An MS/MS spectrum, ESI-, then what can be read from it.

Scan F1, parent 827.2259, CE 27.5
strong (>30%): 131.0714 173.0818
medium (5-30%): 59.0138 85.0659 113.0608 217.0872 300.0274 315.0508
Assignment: By mass alone: 131.0714 C6H11O3-, 113.0608 C6H9O2-, 85.0659 C5H9O-, 59.0138 C2H3O2-. Formula: undetermined. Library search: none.
